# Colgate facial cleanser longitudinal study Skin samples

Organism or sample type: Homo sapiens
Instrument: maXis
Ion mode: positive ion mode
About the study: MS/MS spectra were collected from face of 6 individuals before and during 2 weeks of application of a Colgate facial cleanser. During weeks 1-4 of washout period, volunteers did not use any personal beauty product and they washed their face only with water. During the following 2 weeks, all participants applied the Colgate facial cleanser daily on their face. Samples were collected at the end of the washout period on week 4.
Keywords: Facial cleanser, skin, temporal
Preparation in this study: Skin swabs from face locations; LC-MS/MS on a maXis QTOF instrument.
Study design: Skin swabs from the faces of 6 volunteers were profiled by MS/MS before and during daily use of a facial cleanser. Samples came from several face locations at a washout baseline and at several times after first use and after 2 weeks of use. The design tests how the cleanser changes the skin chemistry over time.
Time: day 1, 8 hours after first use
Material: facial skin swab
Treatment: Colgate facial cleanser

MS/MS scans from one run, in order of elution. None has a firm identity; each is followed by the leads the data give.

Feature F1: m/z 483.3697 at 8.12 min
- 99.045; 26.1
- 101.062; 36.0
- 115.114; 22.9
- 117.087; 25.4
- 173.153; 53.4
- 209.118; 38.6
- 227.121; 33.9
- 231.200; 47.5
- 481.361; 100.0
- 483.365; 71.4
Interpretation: Tentative composition C28H51O6+. A better scan would help confirm this. Some main peaks are unassigned, so the spectrum may be mixed.

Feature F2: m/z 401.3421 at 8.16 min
- 175.110; 5.3 <C12H15O+>
- 291.268; 22.6 <C20H35O+>
- 292.277; 3.7
- 365.323; 5.5 <C27H41+>
- 366.334; 5.2
- 383.330; 6.6 <C27H43O+>
- 399.197; 5.0
- 399.301; 4.9
- 399.374; 3.9
- 401.341; 100.0 <precursor>
Interpretation: Tentative composition C27H45O2+. Class: Steroids and steroid derivatives.
Candidates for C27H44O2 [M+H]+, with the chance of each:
  0.24 alfacalcidol, C=C1C(=CC=C2CCCC3(C)C2CCC3C(C)CCCC(C)C)CC(O)CC1O
  0.08 Cholesta-5,7-diene-1,3-diol, CC(C)CCCC(C)C1CCC2C3=CC=C4CC(O)CC(O)C4(C)C3CCC21C
  0.08 CC1=C(C=CC2=CCCC3(C)C2CCC3C(C)CCCC(C)C)CC(O)CC1O
  0.07 7-Dehydrocholesterol 5,6-oxide, CC(C)CCCC(C)C1CCC2C3=CC4OC45CC(O)CCC5(C)C3CCC21C
  0.05 C=C1C(O)CC(=CC=C2CCCC3(C)C2CCC3C(C)CCCC(C)C)CC1O
  0.48 other

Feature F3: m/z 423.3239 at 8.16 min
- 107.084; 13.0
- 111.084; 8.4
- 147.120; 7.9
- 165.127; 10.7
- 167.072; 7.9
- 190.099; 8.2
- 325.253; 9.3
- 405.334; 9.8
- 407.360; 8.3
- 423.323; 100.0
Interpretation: Tentative composition C29H43O2+. A better scan would help confirm this.

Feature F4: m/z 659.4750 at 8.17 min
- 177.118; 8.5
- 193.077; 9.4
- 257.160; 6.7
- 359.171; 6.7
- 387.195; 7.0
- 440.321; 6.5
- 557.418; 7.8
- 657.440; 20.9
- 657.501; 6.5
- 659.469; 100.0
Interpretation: Tentative composition C34H68NaO10+. This ion alone may not settle the call.

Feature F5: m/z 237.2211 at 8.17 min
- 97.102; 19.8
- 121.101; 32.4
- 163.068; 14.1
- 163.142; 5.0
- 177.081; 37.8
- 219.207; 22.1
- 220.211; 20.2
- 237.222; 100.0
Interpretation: Tentative composition C16H29O+.

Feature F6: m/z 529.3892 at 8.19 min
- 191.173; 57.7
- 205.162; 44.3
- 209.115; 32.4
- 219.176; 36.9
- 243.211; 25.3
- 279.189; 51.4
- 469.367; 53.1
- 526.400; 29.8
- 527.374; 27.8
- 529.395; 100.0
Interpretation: Neutral losses: C2H4O2 to 469.367. No confident formula. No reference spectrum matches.

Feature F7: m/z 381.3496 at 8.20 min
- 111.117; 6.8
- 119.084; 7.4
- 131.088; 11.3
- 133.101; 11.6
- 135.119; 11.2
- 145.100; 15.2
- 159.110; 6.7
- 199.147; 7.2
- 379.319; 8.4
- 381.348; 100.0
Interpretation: Tentative composition C28H45+.

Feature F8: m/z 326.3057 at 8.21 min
- 81.070; 8.8 <C6H9+>
- 97.099; 14.7
- 151.111; 6.6 <C10H15O+>
- 193.197; 6.3
- 243.247; 7.9
- 265.259; 7.5
- 267.271; 18.3
- 285.279; 100.0 <C18H37O2+>
- 286.280; 22.2
- 303.296; 7.3
Interpretation: Tentative composition C20H40NO2+.

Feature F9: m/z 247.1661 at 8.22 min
- 106.069; 11.1
- 124.087; 100.0 <C6H10N3+>
- 125.094; 8.5
- 247.167; 16.3 <precursor>
Interpretation: The ion is C12H19N6+. A better scan would help confirm this.

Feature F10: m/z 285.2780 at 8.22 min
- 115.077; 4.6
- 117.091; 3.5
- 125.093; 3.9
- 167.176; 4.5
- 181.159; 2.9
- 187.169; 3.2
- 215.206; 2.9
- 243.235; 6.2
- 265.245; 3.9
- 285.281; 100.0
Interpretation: The ion is C18H37O2+. A better scan would help confirm this.

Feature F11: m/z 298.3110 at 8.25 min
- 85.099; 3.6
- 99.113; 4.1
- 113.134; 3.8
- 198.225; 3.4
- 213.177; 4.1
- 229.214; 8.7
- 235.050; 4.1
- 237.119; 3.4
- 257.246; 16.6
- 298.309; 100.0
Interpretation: The ion is C19H40NO+. A better scan would help confirm this.

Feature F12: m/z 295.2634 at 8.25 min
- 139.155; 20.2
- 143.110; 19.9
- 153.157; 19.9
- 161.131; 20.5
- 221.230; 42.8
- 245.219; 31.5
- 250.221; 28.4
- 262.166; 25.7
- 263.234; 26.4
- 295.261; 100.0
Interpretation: Tentative composition C19H35O2+. A better scan would help confirm this. Some main peaks are unassigned, so the spectrum may be mixed.

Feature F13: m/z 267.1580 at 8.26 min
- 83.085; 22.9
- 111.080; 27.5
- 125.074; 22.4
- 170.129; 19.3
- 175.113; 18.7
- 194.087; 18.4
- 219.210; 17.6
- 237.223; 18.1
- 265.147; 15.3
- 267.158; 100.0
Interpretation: Tentative composition C15H23O4+.

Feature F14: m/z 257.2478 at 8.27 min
- 95.086; 3.1
- 103.078; 3.7
- 117.091; 3.2
- 229.217; 90.5 <C14H29O2+>
- 230.218; 8.4
- 247.227; 14.6
- 248.240; 3.1
- 257.248; 100.0 <precursor>
Interpretation: [M+H]+ of C16H32O2; a weak lead is Ethyl myristate, CCCCCCCCCCCCCC(=O)OCC or something close to it. Class: Fatty Acyls.
Candidates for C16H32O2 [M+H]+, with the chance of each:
  0.69 Ethyl myristate, CCCCCCCCCCCCCC(=O)OCC
  0.31 other

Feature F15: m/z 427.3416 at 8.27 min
- 97.064; 18.3 <C6H9O+>
- 110.103; 18.3
- 125.059; 100.0 <C7H9O2+>
- 143.070; 53.9 <C7H11O3+>
- 267.263; 29.0
- 271.237; 19.2
- 407.363; 20.0
- 409.333; 21.8 <C25H45O4+>
- 425.378; 22.9
- 427.342; 33.1 <precursor>
Interpretation: Tentative composition C25H47O5+.
Candidates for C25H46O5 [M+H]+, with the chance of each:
  0.04 7-octadecanoyloxy-7-oxoheptanoic acid, CCCCCCCCCCCCCCCCCC(=O)OC(=O)CCCCCC(=O)O
  0.04 (2-hydroxy-3-prop-2-enoyloxybutyl) octadecanoate, C=CC(=O)OC(C)C(O)COC(=O)CCCCCCCCCCCCCCCCC
  0.92 other

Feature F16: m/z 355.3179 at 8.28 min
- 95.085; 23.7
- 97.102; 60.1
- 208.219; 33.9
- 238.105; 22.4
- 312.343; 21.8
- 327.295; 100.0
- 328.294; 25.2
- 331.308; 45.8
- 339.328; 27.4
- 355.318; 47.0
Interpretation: Tentative composition C22H43O3+. A better scan would help confirm this.

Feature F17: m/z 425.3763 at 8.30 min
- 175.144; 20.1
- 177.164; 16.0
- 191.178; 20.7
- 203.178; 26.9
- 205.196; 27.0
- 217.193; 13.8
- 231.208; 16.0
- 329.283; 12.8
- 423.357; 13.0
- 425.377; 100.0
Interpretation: The ion is C30H49O+.

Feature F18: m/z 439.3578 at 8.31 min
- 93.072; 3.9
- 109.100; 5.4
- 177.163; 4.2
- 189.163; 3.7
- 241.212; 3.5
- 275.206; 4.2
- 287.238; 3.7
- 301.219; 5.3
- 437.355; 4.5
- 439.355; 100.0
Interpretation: Tentative composition C30H47O2+.

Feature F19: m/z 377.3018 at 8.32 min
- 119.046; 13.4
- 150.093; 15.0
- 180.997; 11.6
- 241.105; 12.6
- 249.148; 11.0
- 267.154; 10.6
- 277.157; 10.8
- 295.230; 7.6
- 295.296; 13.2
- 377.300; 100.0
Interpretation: Tentative composition C22H42NaO3+. This ion alone may not settle the call.

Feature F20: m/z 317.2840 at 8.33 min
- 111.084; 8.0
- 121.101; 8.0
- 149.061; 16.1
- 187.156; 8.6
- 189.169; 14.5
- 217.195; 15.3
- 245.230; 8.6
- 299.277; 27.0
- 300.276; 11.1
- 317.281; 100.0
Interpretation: Tentative composition C22H37O+.

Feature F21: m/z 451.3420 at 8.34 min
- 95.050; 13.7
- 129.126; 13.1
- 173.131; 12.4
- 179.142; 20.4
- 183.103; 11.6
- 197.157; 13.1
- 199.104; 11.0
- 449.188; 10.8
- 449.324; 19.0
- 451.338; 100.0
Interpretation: Tentative composition C27H47O5+.

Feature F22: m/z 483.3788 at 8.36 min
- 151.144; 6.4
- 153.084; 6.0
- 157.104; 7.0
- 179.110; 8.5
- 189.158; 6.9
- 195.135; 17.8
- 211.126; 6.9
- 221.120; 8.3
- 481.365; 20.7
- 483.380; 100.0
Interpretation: Tentative composition C30H52NaO3+. This spectrum alone may not be enough to confirm it.

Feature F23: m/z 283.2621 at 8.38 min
- 123.116; 4.7 <C9H15+>
- 135.117; 9.1 <C10H15+>
- 149.132; 7.6 <C11H17+>
- 163.150; 5.8
- 219.211; 31.8 <C16H27+>
- 220.215; 6.6
- 237.221; 46.0 <C16H29O+>
- 238.223; 5.4
- 251.238; 4.4 <C17H31O+>
- 283.262; 100.0 <precursor>
Interpretation: Ion C18H35O2+, likely [M+H]+ of C18H34O2; structure open.

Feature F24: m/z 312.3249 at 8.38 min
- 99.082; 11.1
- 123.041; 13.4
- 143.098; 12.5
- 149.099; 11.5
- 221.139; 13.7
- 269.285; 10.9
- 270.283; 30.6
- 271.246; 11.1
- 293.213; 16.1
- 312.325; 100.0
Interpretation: Tentative composition C20H42NO+. A better scan would help confirm this.

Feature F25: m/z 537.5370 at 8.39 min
- 266.243; 9.0
- 269.145; 5.5
- 281.297; 27.8
- 282.277; 100.0 <C18H36NO+>
- 283.283; 17.0
- 299.306; 20.7 <C18H39N2O+>
- 521.423; 4.9
- 534.395; 5.4
- 535.395; 14.2
- 537.533; 68.4 <precursor>
Interpretation: [M+H]+ of C34H68N2O2; a weak lead is N-[2-(hexadecanoylamino)ethyl]hexadecanamide, CCCCCCCCCCCCCCCC(=O)NCCNC(=O)CCCCCCCCCCCCCCC or something close to it. Class: Fatty Acyls. A better scan would help confirm this.
Candidates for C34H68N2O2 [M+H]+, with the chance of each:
  0.59 N-[2-(hexadecanoylamino)ethyl]hexadecanamide, CCCCCCCCCCCCCCCC(=O)NCCNC(=O)CCCCCCCCCCCCCCC
  0.41 other

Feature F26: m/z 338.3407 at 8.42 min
- 95.085; 1.3 <C7H11+>
- 97.101; 2.4 <C7H13+>
- 111.116; 2.0 <C8H15+>
- 163.150; 1.3
- 226.214; 1.3
- 254.247; 1.3 <C16H32NO+>
- 303.302; 3.5 <C22H39+>
- 321.315; 11.3 <C22H41O+>
- 322.318; 2.7
- 338.341; 100.0 <precursor>
Interpretation: A weak lead: FA 22:1 amide, C22H43NO, [M+H]+.

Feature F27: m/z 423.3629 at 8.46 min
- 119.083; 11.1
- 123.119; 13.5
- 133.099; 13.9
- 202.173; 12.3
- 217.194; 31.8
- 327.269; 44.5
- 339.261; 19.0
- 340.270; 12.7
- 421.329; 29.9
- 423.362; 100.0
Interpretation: Tentative composition C30H47O+.

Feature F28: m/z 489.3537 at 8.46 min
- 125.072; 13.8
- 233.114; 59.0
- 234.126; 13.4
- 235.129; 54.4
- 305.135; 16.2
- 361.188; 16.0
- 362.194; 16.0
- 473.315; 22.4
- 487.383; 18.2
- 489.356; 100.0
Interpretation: Tentative composition C30H49O5+. A better scan would help confirm this. Some main peaks are unassigned, so the spectrum may be mixed.

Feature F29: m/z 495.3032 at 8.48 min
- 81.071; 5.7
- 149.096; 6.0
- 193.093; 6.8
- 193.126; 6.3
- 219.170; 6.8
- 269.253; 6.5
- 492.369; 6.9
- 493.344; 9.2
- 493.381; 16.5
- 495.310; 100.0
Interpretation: Tentative composition C24H48O8P+. A better scan would help confirm this.

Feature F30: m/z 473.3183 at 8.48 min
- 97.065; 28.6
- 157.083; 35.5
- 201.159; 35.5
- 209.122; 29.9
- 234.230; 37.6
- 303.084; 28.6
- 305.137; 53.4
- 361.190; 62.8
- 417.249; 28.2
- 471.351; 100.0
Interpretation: The ion is C29H46O3P+. A better scan would help confirm this. Some main peaks are unassigned, so the spectrum may be mixed.

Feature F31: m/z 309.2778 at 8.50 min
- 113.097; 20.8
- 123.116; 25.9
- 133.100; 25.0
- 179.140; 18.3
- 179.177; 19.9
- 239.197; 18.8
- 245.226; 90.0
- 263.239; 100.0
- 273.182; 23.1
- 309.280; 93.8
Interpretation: The ion is C20H37O2+.

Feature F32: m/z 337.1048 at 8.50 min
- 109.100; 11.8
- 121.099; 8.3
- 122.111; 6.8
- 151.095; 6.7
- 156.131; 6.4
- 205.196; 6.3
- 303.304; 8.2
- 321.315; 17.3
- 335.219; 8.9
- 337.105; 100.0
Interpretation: Tentative composition C18H18NaO5+. A better scan would help confirm this.

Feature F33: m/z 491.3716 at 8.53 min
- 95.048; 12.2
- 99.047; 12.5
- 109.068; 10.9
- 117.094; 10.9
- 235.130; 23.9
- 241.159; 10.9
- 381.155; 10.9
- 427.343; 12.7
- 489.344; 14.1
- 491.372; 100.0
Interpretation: Tentative composition C30H51O5+. A better scan would help confirm this.

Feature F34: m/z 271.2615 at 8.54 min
- 103.074; 2.4
- 139.110; 2.5
- 157.122; 2.8
- 187.097; 3.8
- 187.170; 4.2 <C11H23O2+>
- 243.230; 80.0 <C15H31O2+>
- 244.238; 19.3
- 261.242; 12.1
- 262.237; 5.6
- 271.263; 100.0 <precursor>
Interpretation: Ion C17H35O2+, likely [M+H]+ of C17H34O2; structure open. Class: Fatty Acyls.
Candidates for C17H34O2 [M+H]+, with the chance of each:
  0.30 Ethyl pentadecanoate, CCCCCCCCCCCCCCC(=O)OCC
  0.70 other
